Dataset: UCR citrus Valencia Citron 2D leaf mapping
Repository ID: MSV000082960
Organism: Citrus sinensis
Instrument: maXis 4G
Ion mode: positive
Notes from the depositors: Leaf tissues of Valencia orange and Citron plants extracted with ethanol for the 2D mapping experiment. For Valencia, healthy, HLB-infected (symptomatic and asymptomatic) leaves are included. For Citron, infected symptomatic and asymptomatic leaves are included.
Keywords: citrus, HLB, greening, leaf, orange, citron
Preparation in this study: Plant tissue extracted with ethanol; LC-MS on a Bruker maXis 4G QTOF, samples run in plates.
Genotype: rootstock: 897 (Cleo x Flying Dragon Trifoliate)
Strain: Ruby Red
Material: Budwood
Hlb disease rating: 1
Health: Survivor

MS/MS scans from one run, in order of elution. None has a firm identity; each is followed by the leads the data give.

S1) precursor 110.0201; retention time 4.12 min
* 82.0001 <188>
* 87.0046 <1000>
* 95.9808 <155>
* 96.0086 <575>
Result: Probably not a sample metabolite as such: magnesium adduct ion, MgC2H4N3O+. This scan alone may not settle the call. (p = 0.90)

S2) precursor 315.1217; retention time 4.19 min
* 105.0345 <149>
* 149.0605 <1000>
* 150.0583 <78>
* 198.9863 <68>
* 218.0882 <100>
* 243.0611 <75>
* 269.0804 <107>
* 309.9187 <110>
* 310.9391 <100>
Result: Tentatively Diethylene glycol dibenzoate, O=C(OCCOCCOC(=O)c1ccccc1)c1ccccc1 (C18H18O5, [M+H]+). This scan alone may not settle the call. (p = 0.53).
Candidates for C18H18O5 [M+H]+, with the chance of each: Diethylene glycol dibenzoate, O=C(OCCOCCOC(=O)c1ccccc1)c1ccccc1, p=53%; something else, p=47%

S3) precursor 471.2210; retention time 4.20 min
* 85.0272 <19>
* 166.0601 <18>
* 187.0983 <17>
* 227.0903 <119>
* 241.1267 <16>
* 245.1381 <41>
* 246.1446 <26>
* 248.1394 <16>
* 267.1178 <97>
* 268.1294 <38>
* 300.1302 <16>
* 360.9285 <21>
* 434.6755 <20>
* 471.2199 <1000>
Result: Best ion formula, uncertain: C21H36NaO10+. This scan alone may not settle the call. (p = 0.85)

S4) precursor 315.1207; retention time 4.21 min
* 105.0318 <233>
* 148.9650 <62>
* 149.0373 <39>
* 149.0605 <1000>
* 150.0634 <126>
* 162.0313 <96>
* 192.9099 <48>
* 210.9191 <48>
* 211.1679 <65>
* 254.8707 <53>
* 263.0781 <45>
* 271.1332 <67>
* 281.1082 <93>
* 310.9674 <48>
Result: Tentatively Diethylene glycol dibenzoate, O=C(OCCOCCOC(=O)c1ccccc1)c1ccccc1 (C18H18O5, [M+H]+). This scan alone may not settle the call. (p = 0.53).
Candidates for C18H18O5 [M+H]+, with the chance of each: Diethylene glycol dibenzoate, O=C(OCCOCCOC(=O)c1ccccc1)c1ccccc1, p=53%; something else, p=47%

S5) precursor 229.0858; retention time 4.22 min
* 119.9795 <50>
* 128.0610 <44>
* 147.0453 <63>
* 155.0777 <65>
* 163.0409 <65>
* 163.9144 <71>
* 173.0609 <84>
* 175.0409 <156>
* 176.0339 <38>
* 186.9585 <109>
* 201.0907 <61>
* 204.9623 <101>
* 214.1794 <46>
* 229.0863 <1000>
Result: Assigned ions: 201.0907 C13H13O2+, 173.0609 C11H9O2+, 147.0453 C9H7O2+. Best ion formula, uncertain: C14H13O3+.

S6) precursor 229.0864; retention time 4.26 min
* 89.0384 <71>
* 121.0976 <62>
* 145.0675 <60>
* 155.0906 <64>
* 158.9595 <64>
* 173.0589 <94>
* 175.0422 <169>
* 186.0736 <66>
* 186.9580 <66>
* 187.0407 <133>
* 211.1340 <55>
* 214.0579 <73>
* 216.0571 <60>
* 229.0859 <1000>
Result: Fragments: 187.0407 C11H7O3+, 173.0589 C11H9O2+. Best ion formula, uncertain: C14H13O3+.

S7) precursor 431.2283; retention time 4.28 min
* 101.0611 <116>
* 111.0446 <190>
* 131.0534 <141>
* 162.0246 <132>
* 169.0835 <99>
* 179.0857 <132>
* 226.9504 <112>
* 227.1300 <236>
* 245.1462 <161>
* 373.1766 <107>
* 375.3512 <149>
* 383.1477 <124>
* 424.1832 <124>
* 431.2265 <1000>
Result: Best ion formula, uncertain: C21H35O9+. This scan alone may not settle the call.

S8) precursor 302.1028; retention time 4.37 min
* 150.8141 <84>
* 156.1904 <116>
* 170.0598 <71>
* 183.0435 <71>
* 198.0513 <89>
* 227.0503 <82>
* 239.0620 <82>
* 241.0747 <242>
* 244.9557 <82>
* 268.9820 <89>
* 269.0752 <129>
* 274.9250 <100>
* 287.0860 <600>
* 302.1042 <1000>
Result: Best ion formula, uncertain: C16H16NO5+. This scan alone may not settle the call.

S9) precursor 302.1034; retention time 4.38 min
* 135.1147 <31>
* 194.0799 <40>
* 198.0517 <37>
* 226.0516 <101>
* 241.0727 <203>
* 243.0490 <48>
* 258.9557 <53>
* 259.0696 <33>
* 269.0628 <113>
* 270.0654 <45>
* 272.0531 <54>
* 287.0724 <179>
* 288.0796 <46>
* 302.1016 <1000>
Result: Fragment formulas: 272.0531 C14H10NO5+, 226.0516 C13H8NO3+, 194.0799 C10H12NO3+. C16H16NO5+; most likely C16H15NO5 as [M+H]+. No structure assigned.

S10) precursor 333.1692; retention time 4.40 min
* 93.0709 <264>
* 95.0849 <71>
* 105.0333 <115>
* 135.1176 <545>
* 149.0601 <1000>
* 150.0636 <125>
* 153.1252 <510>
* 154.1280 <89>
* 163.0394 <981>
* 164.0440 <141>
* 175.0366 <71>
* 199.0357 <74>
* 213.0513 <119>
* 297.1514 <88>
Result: Assigned ions: 163.0394 C9H7O3+, 149.0601 C9H9O2+, 135.1176 C10H15+, 93.0709 C7H9+. Tentatively Marmin, CC(=CCOc1ccc2ccc(=O)oc2c1)CCC(O)C(C)(C)O (C19H24O5, [M+H]+). (p = 0.60).
Candidates for C19H24O5 [M+H]+, with the chance of each: Marmin, CC(=CCOc1ccc2ccc(=O)oc2c1)CCC(O)C(C)(C)O, p=60%; something else, p=40%

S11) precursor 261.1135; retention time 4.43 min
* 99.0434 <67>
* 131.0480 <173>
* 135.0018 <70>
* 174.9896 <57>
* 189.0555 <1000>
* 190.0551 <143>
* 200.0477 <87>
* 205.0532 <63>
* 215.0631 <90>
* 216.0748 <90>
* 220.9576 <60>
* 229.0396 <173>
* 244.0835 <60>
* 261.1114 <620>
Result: Assigned ions: 189.0555 C11H9O3+, 131.0480 C9H7O+, 99.0434 C5H7O2+. C15H17O4+; most likely C15H16O4 as [M+H]+. No structure assigned. Likely class: Coumarins and derivatives. (p = 0.82)

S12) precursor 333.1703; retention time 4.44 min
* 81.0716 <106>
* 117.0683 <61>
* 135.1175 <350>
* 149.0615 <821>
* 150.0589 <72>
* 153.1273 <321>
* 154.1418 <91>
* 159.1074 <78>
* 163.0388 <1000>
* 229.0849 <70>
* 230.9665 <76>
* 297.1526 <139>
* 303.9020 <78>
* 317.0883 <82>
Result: Best ion formula, uncertain: C19H25O5+. This ion alone may not settle the call. (p = 0.86)

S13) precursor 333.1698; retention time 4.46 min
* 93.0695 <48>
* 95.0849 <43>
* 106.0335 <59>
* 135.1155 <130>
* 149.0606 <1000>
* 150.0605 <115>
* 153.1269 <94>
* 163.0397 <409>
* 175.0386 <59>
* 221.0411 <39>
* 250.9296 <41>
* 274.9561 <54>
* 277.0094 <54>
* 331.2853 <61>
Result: Tentatively Marmin, CC(=CCOc1ccc2ccc(=O)oc2c1)CCC(O)C(C)(C)O (C19H24O5, [M+H]+). This scan alone may not settle the call. (p = 0.58).
Candidates for C19H24O5 [M+H]+, with the chance of each: Marmin, CC(=CCOc1ccc2ccc(=O)oc2c1)CCC(O)C(C)(C)O, p=58%; something else, p=42%

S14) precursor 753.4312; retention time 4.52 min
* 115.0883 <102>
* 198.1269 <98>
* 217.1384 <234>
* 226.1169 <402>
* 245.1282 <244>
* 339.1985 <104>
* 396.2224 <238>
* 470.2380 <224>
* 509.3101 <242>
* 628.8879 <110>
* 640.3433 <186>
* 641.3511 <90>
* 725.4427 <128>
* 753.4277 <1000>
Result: C38H57N8O8+; most likely C38H56N8O8 as [M+H]+. No structure assigned. Likely class: Carboxylic acids and derivatives. This scan alone may not settle the call. (p = 0.88)

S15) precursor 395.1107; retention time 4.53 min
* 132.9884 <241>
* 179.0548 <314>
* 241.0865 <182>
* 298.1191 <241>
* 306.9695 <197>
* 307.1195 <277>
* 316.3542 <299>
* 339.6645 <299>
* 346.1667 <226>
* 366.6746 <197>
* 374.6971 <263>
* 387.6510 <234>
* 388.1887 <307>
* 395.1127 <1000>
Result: Best ion formula, uncertain: C20H20NaO7+. Much of the strong signal is not assigned to this ion.

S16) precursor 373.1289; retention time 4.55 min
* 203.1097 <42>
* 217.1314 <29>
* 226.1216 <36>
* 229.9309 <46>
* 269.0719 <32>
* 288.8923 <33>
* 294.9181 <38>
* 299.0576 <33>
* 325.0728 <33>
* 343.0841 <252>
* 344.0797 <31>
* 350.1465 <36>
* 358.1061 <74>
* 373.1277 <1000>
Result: Assigned ions: 343.0841 C18H15O7+, 299.0576 C16H11O6+. C20H21O7+; most likely C20H20O7 as [M+H]+. No structure assigned. Likely class: Flavonoids. (p = 0.83)

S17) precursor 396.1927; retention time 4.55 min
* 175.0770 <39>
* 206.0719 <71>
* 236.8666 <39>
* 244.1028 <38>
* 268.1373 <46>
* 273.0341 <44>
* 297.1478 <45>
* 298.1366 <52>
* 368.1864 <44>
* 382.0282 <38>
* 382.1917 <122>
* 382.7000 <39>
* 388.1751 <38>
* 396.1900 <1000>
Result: Formula candidates: C22H26N3O4+ (score 0.18, explains 53%).

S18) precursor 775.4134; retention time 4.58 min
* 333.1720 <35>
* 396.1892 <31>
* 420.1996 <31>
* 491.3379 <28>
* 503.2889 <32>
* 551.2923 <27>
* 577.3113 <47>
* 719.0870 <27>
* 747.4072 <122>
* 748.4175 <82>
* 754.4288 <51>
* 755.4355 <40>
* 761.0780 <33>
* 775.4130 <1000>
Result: The ion is C38H56N8NaO8+. This ion alone may not settle the call.

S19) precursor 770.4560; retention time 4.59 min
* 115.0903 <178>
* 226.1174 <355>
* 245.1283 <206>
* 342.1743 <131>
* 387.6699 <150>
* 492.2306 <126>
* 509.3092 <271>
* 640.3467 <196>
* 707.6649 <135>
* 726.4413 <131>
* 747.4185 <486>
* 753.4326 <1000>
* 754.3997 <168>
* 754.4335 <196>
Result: Best ion formula, uncertain: C38H60N9O8+. This ion alone may not settle the call. (p = 0.84)

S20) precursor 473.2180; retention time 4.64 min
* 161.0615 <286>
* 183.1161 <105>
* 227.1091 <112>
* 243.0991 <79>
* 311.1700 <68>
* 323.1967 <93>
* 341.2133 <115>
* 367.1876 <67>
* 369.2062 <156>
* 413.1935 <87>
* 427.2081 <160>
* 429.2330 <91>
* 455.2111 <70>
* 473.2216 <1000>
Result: Assigned ions: 427.2081 C25H31O6+, 413.1935 C24H29O6+, 369.2062 C23H29O4+, 367.1876 C23H27O4+, 341.2133 C22H29O3+, 183.1161 C14H15+. Best ion formula, uncertain: C26H33O8+.

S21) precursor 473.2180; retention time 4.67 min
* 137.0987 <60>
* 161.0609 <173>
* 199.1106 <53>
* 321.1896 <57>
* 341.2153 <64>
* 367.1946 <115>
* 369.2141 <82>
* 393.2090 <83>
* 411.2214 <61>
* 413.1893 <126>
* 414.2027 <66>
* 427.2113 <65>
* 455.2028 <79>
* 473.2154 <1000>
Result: Peaks explained: 455.2028 C26H31O7+, 393.2090 C25H29O4+, 161.0609 C10H9O2+. Best ion formula, uncertain: C26H33O8+.

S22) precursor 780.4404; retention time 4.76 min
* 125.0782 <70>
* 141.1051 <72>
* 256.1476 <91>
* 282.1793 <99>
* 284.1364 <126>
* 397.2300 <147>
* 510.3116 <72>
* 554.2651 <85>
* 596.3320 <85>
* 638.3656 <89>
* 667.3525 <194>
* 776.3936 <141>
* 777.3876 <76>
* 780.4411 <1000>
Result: C39H58N9O8+; most likely C39H57N9O8 as [M+H]+. No structure assigned. Likely class: Carboxylic acids and derivatives. This scan alone may not settle the call. (p = 0.89)

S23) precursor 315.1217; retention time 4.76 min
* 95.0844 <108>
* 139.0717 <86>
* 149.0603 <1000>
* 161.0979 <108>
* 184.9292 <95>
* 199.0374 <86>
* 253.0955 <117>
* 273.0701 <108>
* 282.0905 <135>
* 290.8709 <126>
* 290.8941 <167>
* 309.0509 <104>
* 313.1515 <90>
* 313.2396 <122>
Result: Tentatively Diethylene glycol dibenzoate, O=C(OCCOCCOC(=O)c1ccccc1)c1ccccc1 or a related isomer (C18H18O5, [M+H]+). This scan alone may not settle the call. (p = 0.54).
Candidates for C18H18O5 [M+H]+, with the chance of each: Diethylene glycol dibenzoate, O=C(OCCOCCOC(=O)c1ccccc1)c1ccccc1, p=33%; something else, p=67%

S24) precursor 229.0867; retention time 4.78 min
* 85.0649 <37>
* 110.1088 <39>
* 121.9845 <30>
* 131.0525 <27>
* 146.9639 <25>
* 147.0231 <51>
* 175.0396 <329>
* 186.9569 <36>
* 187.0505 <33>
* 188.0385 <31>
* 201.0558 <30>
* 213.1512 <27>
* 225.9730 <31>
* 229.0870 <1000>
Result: The ion is C14H13O3+. This scan alone may not settle the call. (p = 0.96)

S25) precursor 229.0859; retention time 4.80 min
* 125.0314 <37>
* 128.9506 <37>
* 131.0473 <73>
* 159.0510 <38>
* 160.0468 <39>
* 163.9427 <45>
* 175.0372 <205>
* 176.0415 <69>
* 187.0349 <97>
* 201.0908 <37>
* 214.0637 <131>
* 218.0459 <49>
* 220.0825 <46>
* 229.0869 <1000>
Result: Best ion formula, uncertain: C14H13O3+.

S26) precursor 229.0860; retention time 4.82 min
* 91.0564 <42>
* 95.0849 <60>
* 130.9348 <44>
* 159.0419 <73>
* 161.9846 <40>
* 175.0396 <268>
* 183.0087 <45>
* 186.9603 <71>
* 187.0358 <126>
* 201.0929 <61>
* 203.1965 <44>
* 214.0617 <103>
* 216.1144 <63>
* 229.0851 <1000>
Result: C14H13O3+; most likely C14H12O3 as [M+H]+. No structure assigned.

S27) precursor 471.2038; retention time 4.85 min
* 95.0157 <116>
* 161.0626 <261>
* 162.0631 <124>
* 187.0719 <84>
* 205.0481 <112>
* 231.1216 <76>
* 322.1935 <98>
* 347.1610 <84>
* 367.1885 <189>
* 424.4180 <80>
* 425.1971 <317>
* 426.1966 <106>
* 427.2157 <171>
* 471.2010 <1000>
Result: Tentatively Limonin, CC1(C)OC2CC(=O)OCC23C1CC(=O)C1(C)C3CCC2(C)C(c3ccoc3)OC(=O)C3OC321 (C26H30O8, [M+H]+).

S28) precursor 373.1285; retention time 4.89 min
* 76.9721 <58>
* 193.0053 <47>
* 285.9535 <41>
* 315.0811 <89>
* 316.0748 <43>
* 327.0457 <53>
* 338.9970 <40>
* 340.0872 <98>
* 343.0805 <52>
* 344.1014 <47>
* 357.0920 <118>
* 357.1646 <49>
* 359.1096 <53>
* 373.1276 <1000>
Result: Best ion formula, uncertain: C20H21O7+.

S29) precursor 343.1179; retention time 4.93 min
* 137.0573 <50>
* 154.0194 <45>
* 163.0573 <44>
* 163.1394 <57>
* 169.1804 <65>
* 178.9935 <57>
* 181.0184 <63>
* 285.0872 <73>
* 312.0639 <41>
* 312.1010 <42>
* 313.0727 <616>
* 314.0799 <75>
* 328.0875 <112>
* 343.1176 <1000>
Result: C19H19O6+; most likely C19H18O6 as [M+H]+. No structure assigned. (p = 0.82)
